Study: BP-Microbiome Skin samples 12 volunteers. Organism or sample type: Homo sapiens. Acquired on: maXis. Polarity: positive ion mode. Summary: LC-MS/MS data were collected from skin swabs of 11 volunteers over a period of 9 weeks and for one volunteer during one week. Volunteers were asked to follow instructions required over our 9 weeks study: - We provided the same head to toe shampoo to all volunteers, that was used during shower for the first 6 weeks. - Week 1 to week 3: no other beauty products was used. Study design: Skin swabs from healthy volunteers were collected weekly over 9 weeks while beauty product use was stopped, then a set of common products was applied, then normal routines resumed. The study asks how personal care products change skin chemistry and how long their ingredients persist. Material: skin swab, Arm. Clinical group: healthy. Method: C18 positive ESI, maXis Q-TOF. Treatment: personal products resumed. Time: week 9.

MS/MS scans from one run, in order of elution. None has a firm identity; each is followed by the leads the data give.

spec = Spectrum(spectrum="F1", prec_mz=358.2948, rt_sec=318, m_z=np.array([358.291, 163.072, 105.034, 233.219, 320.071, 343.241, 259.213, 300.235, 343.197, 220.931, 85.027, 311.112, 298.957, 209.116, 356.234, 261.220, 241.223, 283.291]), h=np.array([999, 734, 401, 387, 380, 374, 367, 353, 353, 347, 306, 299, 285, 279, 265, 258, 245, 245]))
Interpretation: Ion formula probably C20H40NO4+. A better scan would help confirm this. Some main peaks are unassigned, so the spectrum may be mixed.

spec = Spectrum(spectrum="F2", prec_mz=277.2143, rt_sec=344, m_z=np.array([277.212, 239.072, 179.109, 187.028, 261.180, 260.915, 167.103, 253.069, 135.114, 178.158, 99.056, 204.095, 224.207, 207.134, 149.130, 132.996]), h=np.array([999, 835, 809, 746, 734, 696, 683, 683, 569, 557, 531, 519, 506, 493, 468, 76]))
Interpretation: Ion formula probably C16H30NaO2+. Another ion of the same compound would help confirm this. Some main peaks are unassigned, so the spectrum may be mixed.

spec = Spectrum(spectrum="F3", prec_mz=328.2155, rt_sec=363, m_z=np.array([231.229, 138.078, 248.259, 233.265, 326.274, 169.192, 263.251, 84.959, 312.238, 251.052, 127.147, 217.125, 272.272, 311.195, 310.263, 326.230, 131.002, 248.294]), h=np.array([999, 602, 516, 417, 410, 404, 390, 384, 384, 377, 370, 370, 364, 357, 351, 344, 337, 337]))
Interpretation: Precursor loses SO3 to 248.259. Low-mass fragments fit 127.147 C9H19+.

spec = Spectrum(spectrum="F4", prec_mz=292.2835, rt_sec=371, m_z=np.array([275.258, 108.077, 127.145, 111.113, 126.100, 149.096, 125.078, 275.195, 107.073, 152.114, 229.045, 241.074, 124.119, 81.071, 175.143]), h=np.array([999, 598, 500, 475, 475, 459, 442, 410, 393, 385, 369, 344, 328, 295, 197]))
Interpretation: Precursor loses NH3 to 275.258. Low-mass fragments fit 81.071 C6H9+.

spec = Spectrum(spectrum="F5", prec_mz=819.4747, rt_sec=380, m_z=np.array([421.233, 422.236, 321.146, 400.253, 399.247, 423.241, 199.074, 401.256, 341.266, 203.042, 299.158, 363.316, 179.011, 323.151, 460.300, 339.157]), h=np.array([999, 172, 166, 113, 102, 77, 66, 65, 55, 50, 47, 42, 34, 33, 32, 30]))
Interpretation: Likely Tri(butoxyethyl)phosphate, CCCCOCCOP(=O)(OCCOCCCC)OCCOCCCC or a close isomer (C18H39O7P, [2M+Na]+). Another ion of the same compound would help confirm this. Estimated probability 0.72.

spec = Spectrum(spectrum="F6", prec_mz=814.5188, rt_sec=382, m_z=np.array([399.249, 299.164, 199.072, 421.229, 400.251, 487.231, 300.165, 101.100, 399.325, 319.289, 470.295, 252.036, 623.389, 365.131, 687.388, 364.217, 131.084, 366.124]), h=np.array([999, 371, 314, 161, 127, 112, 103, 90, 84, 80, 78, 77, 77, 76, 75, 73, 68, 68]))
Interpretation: [2M+NH4]+ of C18H39O7P, probably Tri(butoxyethyl)phosphate, CCCCOCCOP(=O)(OCCOCCCC)OCCOCCCC. Likely class: Organic phosphoric acids and derivatives. Another ion of the same compound would help confirm this. Estimated probability 0.78.
Peaks: 687.388 = C28H65O14P2+; 470.295 = C21H44NO10+; 399.325 = C27H43O2+; 299.164 = C19H23O3+; 252.036 = C7H10NO9+; 199.072 = C6H16O5P+; 131.084 = C10H11+

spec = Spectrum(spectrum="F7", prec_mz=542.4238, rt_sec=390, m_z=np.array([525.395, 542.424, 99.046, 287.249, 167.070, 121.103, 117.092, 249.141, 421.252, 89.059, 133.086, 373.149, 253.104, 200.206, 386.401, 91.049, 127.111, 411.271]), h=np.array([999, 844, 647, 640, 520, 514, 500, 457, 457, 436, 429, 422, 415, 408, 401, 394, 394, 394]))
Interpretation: Ion formula probably C27H60NO9+. This spectrum alone may not be enough to confirm it. Some main peaks are unassigned, so the spectrum may be mixed.

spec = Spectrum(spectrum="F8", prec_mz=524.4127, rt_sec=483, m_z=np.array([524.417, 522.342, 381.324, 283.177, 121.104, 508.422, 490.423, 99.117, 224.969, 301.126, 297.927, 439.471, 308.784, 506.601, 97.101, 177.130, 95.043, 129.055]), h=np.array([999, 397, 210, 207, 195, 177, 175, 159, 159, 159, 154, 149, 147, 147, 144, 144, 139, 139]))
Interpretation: Precursor loses H2S to 490.423. Low-mass fragments fit 99.117 C7H15+, 97.101 C7H13+.

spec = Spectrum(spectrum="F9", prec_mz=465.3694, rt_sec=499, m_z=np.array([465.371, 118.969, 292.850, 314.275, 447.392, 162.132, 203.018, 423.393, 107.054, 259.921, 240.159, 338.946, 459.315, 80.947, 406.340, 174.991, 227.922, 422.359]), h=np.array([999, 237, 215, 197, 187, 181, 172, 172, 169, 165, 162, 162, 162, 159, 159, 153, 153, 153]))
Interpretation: Ion formula probably C30H50NaO2+. Another ion of the same compound would help confirm this. Some main peaks are unassigned, so the spectrum may be mixed.

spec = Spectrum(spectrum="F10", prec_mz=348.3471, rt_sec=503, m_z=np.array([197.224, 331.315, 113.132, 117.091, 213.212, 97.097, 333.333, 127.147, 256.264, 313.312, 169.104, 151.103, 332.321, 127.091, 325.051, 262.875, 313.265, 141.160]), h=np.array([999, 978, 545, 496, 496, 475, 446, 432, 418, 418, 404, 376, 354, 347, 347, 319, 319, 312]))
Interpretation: Ion formula C20H46NO3+; adduct and structure open. A better scan would help confirm this. Some main peaks are unassigned, so the spectrum may be mixed.

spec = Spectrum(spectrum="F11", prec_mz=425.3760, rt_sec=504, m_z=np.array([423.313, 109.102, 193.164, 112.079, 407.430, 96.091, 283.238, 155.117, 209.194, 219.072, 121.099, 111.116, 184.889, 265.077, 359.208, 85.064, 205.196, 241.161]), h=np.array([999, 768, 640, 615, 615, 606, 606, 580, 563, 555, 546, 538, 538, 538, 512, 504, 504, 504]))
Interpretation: Ion formula probably C30H49O+. A better scan would help confirm this. Some main peaks are unassigned, so the spectrum may be mixed.

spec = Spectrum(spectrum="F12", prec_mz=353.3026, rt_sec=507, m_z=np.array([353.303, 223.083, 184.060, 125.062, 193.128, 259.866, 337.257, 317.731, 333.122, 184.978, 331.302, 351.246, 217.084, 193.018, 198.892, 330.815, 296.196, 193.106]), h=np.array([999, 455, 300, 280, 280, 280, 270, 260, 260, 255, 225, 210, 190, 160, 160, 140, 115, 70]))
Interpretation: Ion formula probably C20H42NaO3+. Another ion of the same compound would help confirm this. Some main peaks are unassigned, so the spectrum may be mixed.

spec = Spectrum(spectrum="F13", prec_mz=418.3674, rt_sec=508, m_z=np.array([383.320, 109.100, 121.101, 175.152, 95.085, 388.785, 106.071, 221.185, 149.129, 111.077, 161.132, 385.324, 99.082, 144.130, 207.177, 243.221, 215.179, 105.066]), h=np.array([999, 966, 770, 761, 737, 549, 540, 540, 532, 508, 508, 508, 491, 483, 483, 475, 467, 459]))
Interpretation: Ion formula probably C27H48NO2+. Some main peaks are unassigned, so the spectrum may be mixed.

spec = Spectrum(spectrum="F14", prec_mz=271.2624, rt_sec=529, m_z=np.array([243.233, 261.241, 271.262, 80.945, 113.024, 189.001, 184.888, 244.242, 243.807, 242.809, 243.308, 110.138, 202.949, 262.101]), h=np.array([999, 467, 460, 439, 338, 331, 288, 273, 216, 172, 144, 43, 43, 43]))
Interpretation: Ion formula probably C17H35O2+. A better scan would help confirm this.

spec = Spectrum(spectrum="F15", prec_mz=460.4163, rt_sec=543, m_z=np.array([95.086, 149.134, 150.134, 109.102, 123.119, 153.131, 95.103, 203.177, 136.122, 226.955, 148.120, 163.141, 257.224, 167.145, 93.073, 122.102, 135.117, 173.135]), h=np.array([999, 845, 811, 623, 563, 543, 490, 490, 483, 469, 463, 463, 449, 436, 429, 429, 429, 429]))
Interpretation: Ion formula probably C30H54NO2+. Some main peaks are unassigned, so the spectrum may be mixed.

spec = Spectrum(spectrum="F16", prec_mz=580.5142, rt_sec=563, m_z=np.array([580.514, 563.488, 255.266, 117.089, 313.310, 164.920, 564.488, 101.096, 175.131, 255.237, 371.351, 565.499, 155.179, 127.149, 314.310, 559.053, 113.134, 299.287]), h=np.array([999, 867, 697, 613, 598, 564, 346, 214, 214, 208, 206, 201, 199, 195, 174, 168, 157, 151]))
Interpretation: Ion formula C32H70NO7+; adduct and structure open. A better scan would help confirm this.

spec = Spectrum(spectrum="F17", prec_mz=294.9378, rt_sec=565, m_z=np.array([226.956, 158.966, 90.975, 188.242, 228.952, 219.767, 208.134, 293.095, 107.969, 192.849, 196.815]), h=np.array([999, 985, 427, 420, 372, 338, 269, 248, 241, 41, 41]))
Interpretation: Likely salt cluster ion: C4O4F6Na3+. Estimated probability 0.97.

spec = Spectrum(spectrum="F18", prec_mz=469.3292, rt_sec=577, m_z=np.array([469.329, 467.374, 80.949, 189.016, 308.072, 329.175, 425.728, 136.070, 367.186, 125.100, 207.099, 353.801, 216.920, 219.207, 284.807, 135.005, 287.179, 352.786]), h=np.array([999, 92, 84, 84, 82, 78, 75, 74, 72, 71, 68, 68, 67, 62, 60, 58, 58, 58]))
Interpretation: Ion formula C28H46NaO4+; adduct and structure open. Another ion of the same compound would help confirm this.

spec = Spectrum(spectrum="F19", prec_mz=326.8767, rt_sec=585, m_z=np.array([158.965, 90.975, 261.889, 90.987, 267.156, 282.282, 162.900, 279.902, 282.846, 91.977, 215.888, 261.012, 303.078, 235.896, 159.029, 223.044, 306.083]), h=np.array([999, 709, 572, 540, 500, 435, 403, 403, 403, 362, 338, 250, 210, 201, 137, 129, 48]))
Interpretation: Likely inorganic or metal-containing ion. A better scan would help confirm this. Estimated probability 0.76.

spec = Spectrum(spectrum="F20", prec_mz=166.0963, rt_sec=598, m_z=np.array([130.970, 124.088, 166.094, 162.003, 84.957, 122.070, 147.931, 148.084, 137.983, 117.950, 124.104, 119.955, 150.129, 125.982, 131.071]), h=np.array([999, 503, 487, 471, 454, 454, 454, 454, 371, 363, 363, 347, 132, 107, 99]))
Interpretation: Ion formula probably C8H12N3O+. A better scan would help confirm this. Some main peaks are unassigned, so the spectrum may be mixed.
